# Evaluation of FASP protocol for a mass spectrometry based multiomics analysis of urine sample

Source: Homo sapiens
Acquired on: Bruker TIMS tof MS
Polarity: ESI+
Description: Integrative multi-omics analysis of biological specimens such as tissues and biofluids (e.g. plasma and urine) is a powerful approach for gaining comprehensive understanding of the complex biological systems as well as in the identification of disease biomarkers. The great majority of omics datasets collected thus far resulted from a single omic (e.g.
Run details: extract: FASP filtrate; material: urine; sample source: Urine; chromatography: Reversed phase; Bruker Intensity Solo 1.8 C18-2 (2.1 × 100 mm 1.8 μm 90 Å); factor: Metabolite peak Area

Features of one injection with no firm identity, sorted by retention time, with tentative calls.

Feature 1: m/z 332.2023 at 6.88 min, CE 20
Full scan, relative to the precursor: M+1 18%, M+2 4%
41.039 125 C3H5+
43.017 141 C2H3O+
44.056 120
55.054 956 C4H7+
57.032 424 C3H5O+
58.066 137 C3H8N+
60.080 999 C3H10N+
85.027 999 C4H5O2+
125.094 101 C8H13O+
130.048 98 C5H8NO3+
144.101 211 C7H14NO2+
153.090 125 C9H13O2+
155.068 273
156.045 141 C10H6NO+
171.098 362
172.102 201
177.054 94 C10H9O3+
189.109 213 C9H17O4+
227.125 372 C12H19O4+
255.120 319 C13H19O5+
256.124 155
332.201 805 C16H30NO6+ (precursor)
Result: Likely the lipid CAR 9:1;O2 (C16H29NO6, [M+H]+). Estimated probability 0.80.

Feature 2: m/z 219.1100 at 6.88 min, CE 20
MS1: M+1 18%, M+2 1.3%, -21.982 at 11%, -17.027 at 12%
41.038 416 C3H5+
41.044 279
43.017 208 C2H3O+
43.048 182
56.048 679 C3H6N+
57.046 134 C2H5N2+
57.069 197 C4H9+
65.038 145 C5H5+
71.049 126 C4H7O+
83.058 371 C4H7N2+
84.045 568 C4H6NO+
91.053 999 C7H7+
103.053 130 C8H7+
104.048 293 C7H6N+
115.050 134 C4H7N2O2+
117.067 137 C4H9N2O2+
130.063 271 C9H8N+
136.074 494 C8H10NO+
143.047 119 C10H7O+
172.005 119
175.053 230
175.076 171 C11H11O2+
Result: Composition C12H15N2O2+; not identified further. This scan alone may not settle the call. Estimated probability 0.95.

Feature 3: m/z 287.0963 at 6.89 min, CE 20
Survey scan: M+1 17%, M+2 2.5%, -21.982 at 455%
70.029 61 C3H4NO+
115.053 31 C9H7+
118.941 12
123.050 234
131.046 47
151.044 71
151.058 110
152.029 47 C5H7NNaO3+
169.055 136
186.135 17
193.971 12
217.775 12
222.052 94
225.204 12
225.756 12
241.096 43
242.078 72 C12H13NNaO3+
244.139 44
270.071 135 C13H13NNaO4+
271.071 73 C12H12N2NaO4+
271.336 12
287.096 999 C13H16N2NaO4+ (precursor)
Result: Tentative composition C13H16N2NaO4+. Estimated probability 0.65.

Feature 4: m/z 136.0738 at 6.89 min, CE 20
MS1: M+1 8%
44.012 999 CH2NO+
60.026 161
91.053 785 C7H7+
Result: Composition C8H10NO+; not identified further. This scan alone may not settle the call. Estimated probability 0.98.

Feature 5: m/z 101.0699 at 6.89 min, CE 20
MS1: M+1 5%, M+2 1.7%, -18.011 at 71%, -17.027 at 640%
44.012 149 CH2NO+
51.023 387
53.001 157 C3HO+
53.039 259
56.050 999 C3H6N+
86.120 38
93.956 38
Result: Tentative composition C4H9N2O+. Possibly formed in the source. Estimated probability 0.86.

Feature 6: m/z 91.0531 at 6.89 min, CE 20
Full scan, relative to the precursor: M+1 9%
41.038 51 C3H5+
50.015 66
51.023 112 C4H3+
53.002 156
62.017 90
63.022 145 C5H3+
65.038 999 C5H5+
91.053 88 C7H7+ (precursor)
Result: Composition C7H7+; not identified further. This scan alone may not settle the call. Estimated probability 0.96.

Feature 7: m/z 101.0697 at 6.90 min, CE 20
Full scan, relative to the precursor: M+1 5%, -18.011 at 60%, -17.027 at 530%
41.039 999 C3H5+
56.048 562 C3H6N+
77.038 516
91.051 60
Result: Tentative composition C4H9N2O+. Estimated probability 0.83.

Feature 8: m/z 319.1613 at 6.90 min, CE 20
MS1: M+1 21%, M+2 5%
41.038 29
44.048 55 C2H6N+
44.996 24
55.054 73 C4H7+
57.033 96 C3H5O+
58.065 49 C3H8N+
60.043 28
60.080 256 C3H10N+
85.027 483 C4H5O2+
101.035 25
105.068 25
128.045 29
130.063 999 C9H8N+
131.067 68
143.070 31
144.077 44
176.069 178 C10H10NO2+
177.070 27
241.144 50 C13H21O4+
260.090 142 C14H14NO4+
261.094 38
319.162 521 C17H23N2O4+ (precursor)
Result: Tentatively C[N+](C)(C)CC(CC(=O)[O-])OC(=O)Cc1c[nH]c2ccccc12 (C17H22N2O4, [M+H]+). Estimated probability 0.51.
Candidates for C17H22N2O4 [M+H]+, with the chance of each: C[N+](C)(C)CC(CC(=O)[O-])OC(=O)Cc1c[nH]c2ccccc12 0.51 | C[N+](C)(C)CC(CC(=O)[O-])OC(=O)Cn1ccc2ccccc21 (in silico) 0.03 | other 0.46

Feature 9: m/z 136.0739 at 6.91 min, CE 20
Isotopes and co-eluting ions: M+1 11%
58.032 198
91.053 999 C7H7+
109.875 36
132.172 36
134.170 36
Result: Tentative composition C8H10NO+. Estimated probability 0.60.

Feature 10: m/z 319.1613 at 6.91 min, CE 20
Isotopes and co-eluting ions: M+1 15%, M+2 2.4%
43.017 39
44.049 52 C2H6N+
45.057 31
57.033 85 C3H5O+
58.064 30
59.072 35
60.045 28
60.080 311 C3H10N+
85.027 451 C4H5O2+
130.063 999 C9H8N+
131.067 46
176.068 184 C10H10NO2+
260.088 132 C14H14NO4+
310.789 21
319.162 523 C17H23N2O4+ (precursor)
Result: Tentatively C[N+](C)(C)CC(CC(=O)[O-])OC(=O)Cc1c[nH]c2ccccc12 (C17H22N2O4, [M+H]+). Estimated probability 0.52.
Candidates for C17H22N2O4 [M+H]+, with the chance of each: C[N+](C)(C)CC(CC(=O)[O-])OC(=O)Cc1c[nH]c2ccccc12 0.52 | C[N+](C)(C)CC(CC(=O)[O-])OC(=O)Cn1ccc2ccccc21 (in silico) 0.03 | other 0.45

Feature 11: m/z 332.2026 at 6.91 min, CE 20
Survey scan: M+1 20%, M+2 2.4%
41.039 48 C3H5+
43.019 58 C2H3O+
45.060 51
55.054 670 C4H7+
57.033 414 C3H5O+
57.070 37 C4H9+
60.080 496 C3H10N+
85.028 350 C4H5O2+
91.053 38 C7H7+
125.094 83 C8H13O+
144.100 45 C7H14NO2+
153.088 48
155.069 52 C8H11O3+
171.099 549 C9H15O3+
172.103 50
189.110 265 C9H17O4+
227.126 132 C12H19O4+
255.121 162 C13H19O5+
269.147 44
273.132 95 C13H21O6+
274.135 41
332.204 999 C16H30NO6+ (precursor)
Result: Likely the lipid CAR 9:1;O2 (C16H29NO6, [M+H]+). Estimated probability 0.81.

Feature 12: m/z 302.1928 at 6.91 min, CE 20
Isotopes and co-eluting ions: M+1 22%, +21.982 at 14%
43.018 453 C2H3O+
43.054 586 C3H7+
44.050 155 C2H6N+
55.054 954 C4H7+
56.048 242 C3H6N+
57.032 149 C3H5O+
59.073 176
60.079 722 C3H10N+
67.053 296 C5H7+
71.083 210 C5H11+
79.053 354 C6H7+
81.069 677 C6H9+
93.069 149 C7H9+
99.040 176
99.082 266 C6H11O+
113.096 181 C7H13O+
132.079 160 C9H10N+
140.068 165 C7H10NO2+
165.003 152
172.040 165
215.027 179
302.193 999 C15H28NO5+ (precursor)
Result: Likely formula C15H27NO5 ([M+H]+, ion C15H28NO5+). This scan alone may not settle the call. Estimated probability 0.76.

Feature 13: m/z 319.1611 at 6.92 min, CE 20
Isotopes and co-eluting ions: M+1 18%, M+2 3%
43.017 25
60.080 316 C3H10N+
61.083 22
77.036 25
85.027 225 C4H5O2+
99.092 27
128.049 47 C9H6N+
130.063 999 C9H8N+
131.067 88
132.067 24
144.101 72 C7H14NO2+
176.068 226 C10H10NO2+
241.143 28
260.088 63 C14H14NO4+
273.080 22
319.161 419 C17H23N2O4+ (precursor)
Result: Tentatively C[N+](C)(C)CC(CC(=O)[O-])OC(=O)Cc1c[nH]c2ccccc12 (C17H22N2O4, [M+H]+). Estimated probability 0.52.
Candidates for C17H22N2O4 [M+H]+, with the chance of each: C[N+](C)(C)CC(CC(=O)[O-])OC(=O)Cc1c[nH]c2ccccc12 0.52 | C[N+](C)(C)CC(CC(=O)[O-])OC(=O)Cn1ccc2ccccc21 (in silico) 0.03 | other 0.45

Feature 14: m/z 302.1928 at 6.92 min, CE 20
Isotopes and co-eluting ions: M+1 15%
43.018 837 C2H3O+
43.053 444 C3H7+
45.032 302 C2H5O+
45.058 168
53.037 322 C4H5+
55.054 453 C4H7+
55.067 215
57.032 160 C3H5O+
60.082 340 C3H10N+
69.033 186 C4H5O+
69.069 145 C5H9+
72.080 229 C4H10N+
79.054 229 C6H7+
81.069 253 C6H9+
85.023 165
102.036 145
140.067 145
172.042 465
181.087 171
266.113 154
275.033 180
302.195 999 C15H28NO5+ (precursor)
Result: Likely formula C15H27NO5 ([M+H]+, ion C15H28NO5+). This scan alone may not settle the call. Estimated probability 0.76.

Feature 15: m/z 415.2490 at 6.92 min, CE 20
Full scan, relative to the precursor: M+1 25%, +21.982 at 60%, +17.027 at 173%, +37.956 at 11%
41.039 38
45.033 999 C2H5O+
46.036 73
59.049 84 C3H7O+
89.059 126 C4H9O2+
97.990 42
103.038 114 C4H7O3+
129.062 66
130.050 125
132.043 50
133.085 55 C6H13O3+
147.074 43
163.095 76 C7H15O4+
191.089 89 C8H15O5+
191.125 39
207.119 113 C9H19O5+
225.069 42
259.076 38
265.117 64
271.149 40
277.081 58
353.171 50
Result: Tentatively Nonaethylene glycol, OCCOCCOCCOCCOCCOCCOCCOCCOCCO (C18H38O10, [M+H]+). Another ion of the same compound would help confirm this. Estimated probability 0.61.
